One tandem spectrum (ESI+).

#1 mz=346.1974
[70.0655,82%][C4H8N+] [102.0915,100%][C5H12NO+] [113.0708,14%][C5H9N2O+] [123.1173,16%][C9H15+] [137.0603,21%][C8H9O2+] [139.0864,12%][C7H11N2O+] [152.1074,16%][C9H14NO+] [167.0818,39%][C8H11N2O2+] [188.1291,11%][C9H18NO3+] [273.1248,19%] [283.1662,81%][C14H23N2O4+ (CH5NO2 lost)] [285.1367,42%] [293.1490,16%][C15H21N2O4+ (2 H2O + NH3 lost)] [329.1708,88%][C15H25N2O6+ (NH3 lost)]
Result: Best ion formula, uncertain: C15H28N3O6+. This spectrum alone may not be enough to confirm it. Estimated probability 0.73. RT = 1.0 min

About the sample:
Organism: Homo sapiens
MS platform: Q Exactive
Extract: 100% water
Material: feces
Method: C18 RP-UHPLC Q Exactive positive
Swab type: S3
Title: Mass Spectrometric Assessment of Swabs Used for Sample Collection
Keywords: Swab, metabolomics, GNPS, feces
Repository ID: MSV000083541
